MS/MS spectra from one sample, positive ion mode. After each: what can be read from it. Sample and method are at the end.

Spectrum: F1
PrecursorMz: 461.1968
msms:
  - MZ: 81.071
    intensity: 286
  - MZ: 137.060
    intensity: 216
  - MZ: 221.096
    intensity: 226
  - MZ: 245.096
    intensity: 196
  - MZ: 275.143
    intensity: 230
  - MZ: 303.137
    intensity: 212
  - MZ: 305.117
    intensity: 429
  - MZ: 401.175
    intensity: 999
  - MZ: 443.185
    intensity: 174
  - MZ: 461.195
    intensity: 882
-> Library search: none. Tentative formulas, best first: C28H29O6+, score 0.80. If C28H29O6+: assigned ions: 443.185 C28H27O5+, 401.175 C26H25O4+, 305.117 C20H17O3+, 275.143 C20H19O+, 245.096 C18H13O+, 221.096 C16H13O+, 137.060 C8H9O2+, 81.071 C6H9+. Energy setting: 27.5.

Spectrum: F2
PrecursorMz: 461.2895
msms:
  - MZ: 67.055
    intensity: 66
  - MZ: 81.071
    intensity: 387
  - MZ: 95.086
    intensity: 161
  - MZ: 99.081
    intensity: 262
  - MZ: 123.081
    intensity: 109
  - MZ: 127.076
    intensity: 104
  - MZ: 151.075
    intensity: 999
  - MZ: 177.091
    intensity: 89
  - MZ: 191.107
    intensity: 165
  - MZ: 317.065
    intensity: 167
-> Ion formula probably C27H41O6+. Energy setting: 27.5.
Annotated peaks: 191.107 = C12H15O2+; 177.091 = C11H13O2+; 151.075 = C9H11O2+; 127.076 = C7H11O2+; 123.081 = C8H11O+; 99.081 = C6H11O+; 95.086 = C7H11+; 81.071 = C6H9+; 67.055 = C5H7+

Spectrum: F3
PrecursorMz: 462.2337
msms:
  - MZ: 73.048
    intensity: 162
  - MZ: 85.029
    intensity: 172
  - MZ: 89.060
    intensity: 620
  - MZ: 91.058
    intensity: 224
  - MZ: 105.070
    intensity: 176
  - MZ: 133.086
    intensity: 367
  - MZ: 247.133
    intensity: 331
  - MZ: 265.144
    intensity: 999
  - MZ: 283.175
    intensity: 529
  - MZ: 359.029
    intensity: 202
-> [M+NH4]+ of C21H32O10; probably dihydrophaseic acid 4-O-glucoside, CC(C=CC1(O)C2(C)COC1(C)CC(OC1OC(CO)C(O)C(O)C1O)C2)=CC(=O)O or a near isomer. Likely class: Prenol lipids. Energy setting: 27.5.
Annotated peaks: 283.175 = C12H27O7+; 265.144 = C15H21O4+; 247.133 = C15H19O3+; 133.086 = C6H13O3+; 105.070 = C8H9+; 89.060 = C4H9O2+; 85.029 = C4H5O2+
Ranked candidates for C21H32O10 [M+NH4]+: dihydrophaseic acid 4-O-glucoside, CC(C=CC1(O)C2(C)COC1(C)CC(OC1OC(CO)C(O)C(O)C1O)C2)=CC(=O)O 0.32; CC1C2(OC3OC(CO)C(O)C(O)C3O)CC34CC(=O)OC3(CC(O)C4C)C1(C)CO2 0.04; none of these 0.64

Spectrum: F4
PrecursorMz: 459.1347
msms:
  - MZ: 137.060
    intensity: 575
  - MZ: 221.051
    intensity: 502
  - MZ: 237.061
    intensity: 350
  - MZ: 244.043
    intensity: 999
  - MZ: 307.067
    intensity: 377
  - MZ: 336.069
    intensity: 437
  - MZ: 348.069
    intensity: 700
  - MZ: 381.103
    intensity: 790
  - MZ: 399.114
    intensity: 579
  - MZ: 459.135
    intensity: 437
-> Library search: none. Tentative formulas, best first: C16H27O15+, score 0.84. The first would be C16H26O15 as [M+H]+. If C16H27O15+: fragments: 399.114 C14H23O13+, 381.103 C14H21O12+, 307.067 C11H15O10+, 237.061 C8H13O8+, 137.060 C8H9O2+. Precursor loses C2H4O2 to 399.114. Energy setting: 27.5.

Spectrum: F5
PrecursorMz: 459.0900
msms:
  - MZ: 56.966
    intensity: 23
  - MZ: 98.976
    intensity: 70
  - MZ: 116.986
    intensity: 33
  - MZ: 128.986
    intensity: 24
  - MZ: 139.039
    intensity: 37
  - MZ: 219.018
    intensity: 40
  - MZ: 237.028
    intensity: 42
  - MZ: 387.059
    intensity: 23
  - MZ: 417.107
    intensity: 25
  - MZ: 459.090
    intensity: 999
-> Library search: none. No formula scored well. By mass alone: 139.039 C7H7O3+. Energy setting: 27.5.

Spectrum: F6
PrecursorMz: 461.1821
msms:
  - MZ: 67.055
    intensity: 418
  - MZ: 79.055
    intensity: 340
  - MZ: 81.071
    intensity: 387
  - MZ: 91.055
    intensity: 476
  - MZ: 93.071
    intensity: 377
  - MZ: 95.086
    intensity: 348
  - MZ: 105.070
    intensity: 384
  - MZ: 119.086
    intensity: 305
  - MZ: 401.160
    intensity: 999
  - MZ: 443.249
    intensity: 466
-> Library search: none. No formula scored well. By mass alone: 119.086 C9H11+, 105.070 C8H9+, 95.086 C7H11+, 93.071 C7H9+, 91.055 C7H7+. Often a marker: 91.055 (benzyl or tropylium); isomers are possible. Energy setting: 27.5.

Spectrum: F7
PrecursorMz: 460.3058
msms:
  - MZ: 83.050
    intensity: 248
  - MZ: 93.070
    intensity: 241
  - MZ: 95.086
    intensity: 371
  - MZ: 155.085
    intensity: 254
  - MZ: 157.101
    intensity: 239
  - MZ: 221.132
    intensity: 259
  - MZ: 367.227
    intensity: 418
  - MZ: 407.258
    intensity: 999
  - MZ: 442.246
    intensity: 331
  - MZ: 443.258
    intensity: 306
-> Likely formula C27H38O5 ([M+NH4]+, ion C27H42NO5+). Energy setting: 27.5.
Annotated peaks: 407.258 = C27H35O3+ loss of 2 H2O + NH3; 367.227 = C24H31O3+ loss of C3H11NO2; 221.132 = C17H17+; 157.101 = C12H13+; 155.085 = C12H11+; 95.086 = C7H11+; 93.070 = C7H9+; 83.050 = C5H7O+

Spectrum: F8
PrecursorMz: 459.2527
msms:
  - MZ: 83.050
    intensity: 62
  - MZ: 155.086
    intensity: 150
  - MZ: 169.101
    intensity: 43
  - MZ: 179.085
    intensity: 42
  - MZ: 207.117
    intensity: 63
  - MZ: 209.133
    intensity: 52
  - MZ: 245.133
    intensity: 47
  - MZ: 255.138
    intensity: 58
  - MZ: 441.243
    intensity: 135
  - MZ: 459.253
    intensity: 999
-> Ion formula probably C30H35O4+. Energy setting: 27.5.
Annotated peaks: 459.253 = precursor; 441.243 = C30H33O3+ loss of H2O; 255.138 = C17H19O2+; 245.133 = C19H17+; 209.133 = C16H17+; 207.117 = C16H15+; 179.085 = C14H11+; 169.101 = C13H13+; 155.086 = C12H11+; 83.050 = C5H7O+

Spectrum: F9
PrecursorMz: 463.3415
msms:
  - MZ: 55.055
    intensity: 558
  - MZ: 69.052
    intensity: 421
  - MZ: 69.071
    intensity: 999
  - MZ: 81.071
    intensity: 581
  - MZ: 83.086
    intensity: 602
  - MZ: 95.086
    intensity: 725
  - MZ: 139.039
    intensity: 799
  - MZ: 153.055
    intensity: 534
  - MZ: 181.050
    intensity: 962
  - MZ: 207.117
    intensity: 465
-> Ion formula probably C28H47O5+. Energy setting: 27.5.
Annotated peaks: 207.117 = C16H15+; 181.050 = C9H9O4+; 153.055 = C8H9O3+; 139.039 = C7H7O3+; 95.086 = C7H11+; 83.086 = C6H11+; 81.071 = C6H9+; 69.071 = C5H9+; 55.055 = C4H7+

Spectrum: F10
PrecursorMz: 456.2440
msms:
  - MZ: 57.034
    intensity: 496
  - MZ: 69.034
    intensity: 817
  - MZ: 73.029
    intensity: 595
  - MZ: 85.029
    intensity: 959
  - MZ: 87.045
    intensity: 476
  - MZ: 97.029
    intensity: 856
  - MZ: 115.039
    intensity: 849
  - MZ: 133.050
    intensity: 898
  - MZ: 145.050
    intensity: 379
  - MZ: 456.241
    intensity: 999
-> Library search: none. No formula scored well. By mass alone: 145.050 C6H9O4+, 133.050 C5H9O4+, 115.039 C5H7O3+, 97.029 C5H5O2+, 87.045 C4H7O2+, 85.029 C4H5O2+. Energy setting: 27.5.

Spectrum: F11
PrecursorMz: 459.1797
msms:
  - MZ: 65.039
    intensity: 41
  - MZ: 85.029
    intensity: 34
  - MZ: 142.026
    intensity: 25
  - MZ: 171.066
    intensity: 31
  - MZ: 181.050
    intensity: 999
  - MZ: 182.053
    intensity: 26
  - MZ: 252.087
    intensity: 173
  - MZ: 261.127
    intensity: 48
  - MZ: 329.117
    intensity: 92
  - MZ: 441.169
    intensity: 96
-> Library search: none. Tentative formulas, best first: C20H31N2O8S+, score 0.76. The first would be C20H30N2O8S as [M+H]+. If C20H31N2O8S+: fragment formulas: 441.169 C20H29N2O7S+, 329.117 C14H21N2O5S+, 261.127 C11H21N2O3S+, 252.087 C12H14NO5+, 181.050 C9H9O4+, 65.039 C5H5+. Energy setting: 27.5.

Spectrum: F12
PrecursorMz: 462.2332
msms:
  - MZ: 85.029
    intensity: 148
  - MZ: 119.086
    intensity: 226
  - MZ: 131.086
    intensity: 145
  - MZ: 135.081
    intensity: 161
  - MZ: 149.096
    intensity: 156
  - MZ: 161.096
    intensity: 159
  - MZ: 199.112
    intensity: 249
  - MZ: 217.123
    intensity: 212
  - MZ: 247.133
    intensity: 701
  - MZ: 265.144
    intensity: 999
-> Tentatively dihydrophaseic acid 4-O-glucoside, CC(C=CC1(O)C2(C)COC1(C)CC(OC1OC(CO)C(O)C(O)C1O)C2)=CC(=O)O or a related isomer (C21H32O10, [M+NH4]+). Likely class: Prenol lipids. Energy setting: 27.5.
Annotated peaks: 265.144 = C15H21O4+; 247.133 = C15H19O3+; 217.123 = C14H17O2+; 199.112 = C14H15O+; 161.096 = C11H13O+; 149.096 = C10H13O+; 135.081 = C9H11O+; 131.086 = C10H11+; 119.086 = C9H11+; 85.029 = C4H5O2+
Ranked candidates for C21H32O10 [M+NH4]+: dihydrophaseic acid 4-O-glucoside, CC(C=CC1(O)C2(C)COC1(C)CC(OC1OC(CO)C(O)C(O)C1O)C2)=CC(=O)O 0.42; CC1C2(OC3OC(CO)C(O)C(O)C3O)CC34CC(=O)OC3(CC(O)C4C)C1(C)CO2 0.11; none of these 0.47

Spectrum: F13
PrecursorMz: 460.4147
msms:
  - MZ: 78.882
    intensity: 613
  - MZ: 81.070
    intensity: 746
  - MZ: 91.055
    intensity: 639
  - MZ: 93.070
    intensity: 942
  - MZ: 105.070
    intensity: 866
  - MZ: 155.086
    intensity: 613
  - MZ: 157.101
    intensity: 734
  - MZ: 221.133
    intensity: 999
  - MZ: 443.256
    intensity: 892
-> Ion formula probably C30H54NO2+. Energy setting: 27.5.
Annotated peaks: 157.101 = C12H13+; 155.086 = C12H11+; 105.070 = C8H9+; 93.070 = C7H9+; 91.055 = C7H7+; 81.070 = C6H9+

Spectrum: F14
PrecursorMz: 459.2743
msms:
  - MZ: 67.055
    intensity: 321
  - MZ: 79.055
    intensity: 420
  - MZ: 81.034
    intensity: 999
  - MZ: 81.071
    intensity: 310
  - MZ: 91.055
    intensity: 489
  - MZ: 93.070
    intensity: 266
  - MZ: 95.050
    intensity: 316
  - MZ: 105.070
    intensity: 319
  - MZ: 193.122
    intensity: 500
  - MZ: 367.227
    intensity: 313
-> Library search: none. No formula scored well. By mass alone: 105.070 C8H9+, 95.050 C6H7O+, 93.070 C7H9+, 91.055 C7H7+, 81.071 C6H9+. Often a marker: 91.055 (benzyl or tropylium); isomers are possible. Energy setting: 27.5.

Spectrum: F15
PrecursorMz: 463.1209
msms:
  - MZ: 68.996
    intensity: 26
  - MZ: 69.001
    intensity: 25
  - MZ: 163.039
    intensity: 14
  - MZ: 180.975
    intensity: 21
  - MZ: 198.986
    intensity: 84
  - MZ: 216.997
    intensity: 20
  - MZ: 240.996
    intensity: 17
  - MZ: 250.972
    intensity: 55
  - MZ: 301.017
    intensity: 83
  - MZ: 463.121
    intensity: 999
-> Ion formula probably C20H24NaO11+. Energy setting: 27.5.
Annotated peaks: 463.121 = precursor; 301.017 = C9H10NaO10+; 240.996 = C7H6NaO8+; 216.997 = C5H6NaO8+; 198.986 = C5H4NaO7+; 163.039 = C9H7O3+; 68.996 = C3HO2+

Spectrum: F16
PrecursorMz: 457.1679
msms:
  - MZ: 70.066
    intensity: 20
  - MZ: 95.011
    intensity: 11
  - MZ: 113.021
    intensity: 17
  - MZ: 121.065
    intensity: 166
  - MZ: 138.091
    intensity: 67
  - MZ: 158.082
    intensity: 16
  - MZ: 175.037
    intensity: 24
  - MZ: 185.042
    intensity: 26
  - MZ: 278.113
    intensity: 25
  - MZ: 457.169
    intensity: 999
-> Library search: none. No formula scored well. By mass alone: 158.082 C7H12NO3+, 138.091 C8H12NO+, 121.065 C8H9O+. Energy setting: 27.5.

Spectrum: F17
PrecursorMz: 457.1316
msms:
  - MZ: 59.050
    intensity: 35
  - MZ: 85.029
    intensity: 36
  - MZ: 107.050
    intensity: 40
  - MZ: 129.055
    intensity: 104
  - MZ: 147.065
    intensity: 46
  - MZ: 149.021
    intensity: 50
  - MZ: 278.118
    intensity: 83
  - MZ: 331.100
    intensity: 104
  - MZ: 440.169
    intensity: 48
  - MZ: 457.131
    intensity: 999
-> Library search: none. No formula scored well. By mass alone: 129.055 C6H9O3+, 107.050 C7H7O+, 85.029 C4H5O2+. Energy setting: 27.5.

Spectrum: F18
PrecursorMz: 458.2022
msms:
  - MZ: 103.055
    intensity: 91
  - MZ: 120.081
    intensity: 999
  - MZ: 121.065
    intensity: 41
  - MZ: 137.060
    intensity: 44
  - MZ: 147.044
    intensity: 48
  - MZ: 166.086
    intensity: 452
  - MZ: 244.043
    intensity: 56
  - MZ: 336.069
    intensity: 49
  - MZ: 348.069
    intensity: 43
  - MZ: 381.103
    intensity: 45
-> Likely formula C21H31NO10 ([M+H]+, ion C21H32NO10+). Likely class: Carboxylic acids and derivatives. Energy setting: 27.5.
Annotated peaks: 166.086 = C9H12NO2+; 147.044 = C9H7O2+; 137.060 = C8H9O2+; 121.065 = C8H9O+; 120.081 = C8H10N+; 103.055 = C8H7+

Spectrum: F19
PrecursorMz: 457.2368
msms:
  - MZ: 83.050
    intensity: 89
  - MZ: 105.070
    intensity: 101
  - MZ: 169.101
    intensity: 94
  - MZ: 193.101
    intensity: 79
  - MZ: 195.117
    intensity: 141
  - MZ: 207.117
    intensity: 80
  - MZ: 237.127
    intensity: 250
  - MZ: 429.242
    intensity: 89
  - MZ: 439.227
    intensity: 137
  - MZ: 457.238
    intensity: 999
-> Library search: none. Tentative formulas, best first: C30H33O4+, score 0.55; C22H37N2O6S+, score 0.39. If C30H33O4+: peaks explained: 439.227 C30H31O3+, 429.242 C29H33O3+, 237.127 C17H17O+, 207.117 C16H15+, 195.117 C15H15+, 193.101 C15H13+, 169.101 C13H13+, 105.070 C8H9+, 83.050 C5H7O+. Precursor loses H2O to 439.227, CO to 429.242. Energy setting: 27.5.

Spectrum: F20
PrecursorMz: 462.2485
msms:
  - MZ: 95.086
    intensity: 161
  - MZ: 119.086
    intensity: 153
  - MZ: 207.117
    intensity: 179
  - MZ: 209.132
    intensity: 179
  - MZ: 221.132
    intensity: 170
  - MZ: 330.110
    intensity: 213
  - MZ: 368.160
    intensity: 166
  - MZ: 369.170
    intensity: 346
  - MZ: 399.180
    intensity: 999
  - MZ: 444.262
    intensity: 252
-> Ion formula probably C25H36NO7+. Energy setting: 27.5.
Annotated peaks: 399.180 = C23H27O6+ loss of C2H9NO; 369.170 = C22H25O5+ loss of C3H11NO2; 330.110 = C18H18O6+•; 209.132 = C16H17+; 207.117 = C16H15+; 119.086 = C9H11+; 95.086 = C7H11+

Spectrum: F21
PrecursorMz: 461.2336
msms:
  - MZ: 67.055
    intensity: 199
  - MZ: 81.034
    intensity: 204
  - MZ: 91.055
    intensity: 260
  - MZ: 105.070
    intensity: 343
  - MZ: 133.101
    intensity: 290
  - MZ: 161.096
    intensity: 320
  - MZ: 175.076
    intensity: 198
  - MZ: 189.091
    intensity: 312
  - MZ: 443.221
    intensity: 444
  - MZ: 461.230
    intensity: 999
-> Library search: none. No formula scored well. By mass alone: 133.101 C10H13+, 105.070 C8H9+, 91.055 C7H7+. Often a marker: 91.055 (benzyl or tropylium); isomers are possible. Energy setting: 27.5.

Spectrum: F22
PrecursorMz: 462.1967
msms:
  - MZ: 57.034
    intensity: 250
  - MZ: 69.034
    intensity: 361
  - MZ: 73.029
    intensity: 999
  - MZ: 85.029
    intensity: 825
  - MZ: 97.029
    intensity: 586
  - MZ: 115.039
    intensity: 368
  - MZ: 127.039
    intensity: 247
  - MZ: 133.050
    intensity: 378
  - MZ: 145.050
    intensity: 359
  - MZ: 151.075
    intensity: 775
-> Tentatively C=CCc1ccc(O)c(OC2OC(COC3OCC(O)C(O)C3O)C(O)C(O)C2O)c1 or a related isomer (C20H28O11, [M+NH4]+). Likely class: Organooxygen compounds. Energy setting: 27.5.
Annotated peaks: 151.075 = C9H11O2+; 145.050 = C6H9O4+; 133.050 = C5H9O4+; 127.039 = C6H7O3+; 115.039 = C5H7O3+; 97.029 = C5H5O2+; 85.029 = C4H5O2+; 73.029 = C3H5O2+; 69.034 = C4H5O+; 57.034 = C3H5O+
Ranked candidates for C20H28O11 [M+NH4]+: Forsythenside L, C=CCc1ccc(OC2OC(COC3OCC(O)C(O)C3O)C(O)C(O)C2O)c(O)c1 0.11; C=CCc1ccc(O)c(OC2OC(COC3OCC(O)C(O)C3O)C(O)C(O)C2O)c1 0.11; none of these 0.78

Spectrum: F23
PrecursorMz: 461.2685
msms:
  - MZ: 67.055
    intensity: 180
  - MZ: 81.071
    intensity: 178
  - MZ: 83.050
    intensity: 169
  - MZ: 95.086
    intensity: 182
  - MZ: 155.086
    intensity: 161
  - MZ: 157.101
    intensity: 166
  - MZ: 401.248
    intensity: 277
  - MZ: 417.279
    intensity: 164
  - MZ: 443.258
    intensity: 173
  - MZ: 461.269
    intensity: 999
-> Ion formula probably C30H37O4+. Energy setting: 27.5.
Annotated peaks: 461.269 = precursor; 443.258 = C30H35O3+ loss of H2O; 417.279 = C29H37O2+ loss of CO2; 401.248 = C28H33O2+ loss of C2H4O2; 157.101 = C12H13+; 155.086 = C12H11+; 95.086 = C7H11+; 83.050 = C5H7O+; 81.071 = C6H9+; 67.055 = C5H7+

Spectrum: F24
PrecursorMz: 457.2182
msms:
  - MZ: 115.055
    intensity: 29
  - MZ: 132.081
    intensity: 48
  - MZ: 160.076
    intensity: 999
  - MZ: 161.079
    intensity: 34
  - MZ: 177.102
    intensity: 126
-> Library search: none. Tentative formulas, best first: C21H33N2O9+, score 0.49. Energy setting: 27.5.

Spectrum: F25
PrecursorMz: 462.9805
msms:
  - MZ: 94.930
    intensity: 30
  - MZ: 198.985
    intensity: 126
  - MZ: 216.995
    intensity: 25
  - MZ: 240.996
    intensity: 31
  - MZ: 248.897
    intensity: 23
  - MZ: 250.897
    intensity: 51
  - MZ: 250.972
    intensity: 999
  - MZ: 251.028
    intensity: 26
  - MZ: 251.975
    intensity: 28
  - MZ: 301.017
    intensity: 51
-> Likely inorganic or metal-containing ion. Energy setting: 27.5.

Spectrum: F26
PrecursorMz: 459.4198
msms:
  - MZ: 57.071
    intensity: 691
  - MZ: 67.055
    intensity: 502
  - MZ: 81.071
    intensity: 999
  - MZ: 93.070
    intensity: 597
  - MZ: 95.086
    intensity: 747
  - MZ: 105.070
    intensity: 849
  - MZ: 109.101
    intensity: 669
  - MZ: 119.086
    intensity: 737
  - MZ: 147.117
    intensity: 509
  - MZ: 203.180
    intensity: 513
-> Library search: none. Tentative formulas, best first: C31H55O2+, score 0.80. If C31H55O2+: fragment formulas: 203.180 C15H23+, 147.117 C11H15+, 119.086 C9H11+, 109.101 C8H13+, 105.070 C8H9+, 95.086 C7H11+, 93.070 C7H9+, 81.071 C6H9+, 67.055 C5H7+, 57.071 C4H9+. Energy setting: 27.5.

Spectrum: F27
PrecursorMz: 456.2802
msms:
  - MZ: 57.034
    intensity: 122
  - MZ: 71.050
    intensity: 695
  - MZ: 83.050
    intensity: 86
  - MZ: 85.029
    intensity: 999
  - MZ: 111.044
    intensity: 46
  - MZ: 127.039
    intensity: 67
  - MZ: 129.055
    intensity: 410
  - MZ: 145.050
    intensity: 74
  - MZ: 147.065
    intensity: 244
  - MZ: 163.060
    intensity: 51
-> Tentatively CCCCCCCCOC1OC(COC2OC(C)C(O)C(O)C2O)C(O)C(O)C1O or a related isomer (C20H38O10, [M+NH4]+). Likely class: Fatty Acyls. Energy setting: 27.5.
Annotated peaks: 163.060 = C6H11O5+; 147.065 = C6H11O4+; 145.050 = C6H9O4+; 129.055 = C6H9O3+; 127.039 = C6H7O3+; 111.044 = C6H7O2+; 85.029 = C4H5O2+; 83.050 = C5H7O+; 71.050 = C4H7O+; 57.034 = C3H5O+
Ranked candidates for C20H38O10 [M+NH4]+: CCCCCCCCOC1OC(COC2OC(C)C(O)C(O)C2O)C(O)C(O)C1O 0.07; CCCCCCCCOC1OC(CO)C(O)C(O)C1OC1OC(C)C(O)C(O)C1O 0.04; CCCCCCCCOC1OC(CO)C(O)C(OC2OC(C)C(O)C(O)C2O)C1O 0.03; none of these 0.86

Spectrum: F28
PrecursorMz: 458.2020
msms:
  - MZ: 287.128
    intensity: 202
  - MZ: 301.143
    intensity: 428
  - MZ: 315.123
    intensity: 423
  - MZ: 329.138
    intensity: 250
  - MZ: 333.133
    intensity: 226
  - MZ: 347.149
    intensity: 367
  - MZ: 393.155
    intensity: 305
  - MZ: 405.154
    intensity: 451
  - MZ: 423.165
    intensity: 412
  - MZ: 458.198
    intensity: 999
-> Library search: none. No formula scored well. Precursor loses H2O + NH3 to 423.165. Energy setting: 27.5.

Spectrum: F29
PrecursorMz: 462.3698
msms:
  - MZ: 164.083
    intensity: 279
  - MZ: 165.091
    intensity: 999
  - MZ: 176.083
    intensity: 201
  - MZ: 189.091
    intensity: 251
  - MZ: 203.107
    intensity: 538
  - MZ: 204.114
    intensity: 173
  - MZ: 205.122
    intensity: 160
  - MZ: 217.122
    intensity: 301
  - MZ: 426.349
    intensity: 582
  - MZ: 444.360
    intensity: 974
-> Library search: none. Tentative formulas, best first: C27H48N3O3+, score 0.52. The first would be C27H47N3O3 as [M+H]+. If C27H48N3O3+: fragment formulas: 444.360 C27H46N3O2+, 426.349 C27H44N3O+, 217.122 C14H17O2+, 205.122 C13H17O2+, 204.114 C11H14N3O+, 203.107 C13H15O2+, 189.091 C12H13O2+, 165.091 C10H13O2+. Precursor loses H2O to 444.360, 2 H2O to 426.349. Energy setting: 27.5.

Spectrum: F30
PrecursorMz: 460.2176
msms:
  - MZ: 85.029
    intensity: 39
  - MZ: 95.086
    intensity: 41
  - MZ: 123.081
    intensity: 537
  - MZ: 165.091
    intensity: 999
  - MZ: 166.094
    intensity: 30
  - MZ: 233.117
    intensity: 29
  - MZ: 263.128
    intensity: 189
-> Ion formula probably C21H34NO10+. Energy setting: 27.5.
Annotated peaks: 263.128 = C15H19O4+; 165.091 = C10H13O2+; 123.081 = C8H11O+; 95.086 = C7H11+

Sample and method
Study organism: Schisandra chinensis
MS platform: Q Exactive
Title: Reference metabolome of Schisandra chinensis, several tissues, redundant spectra removed
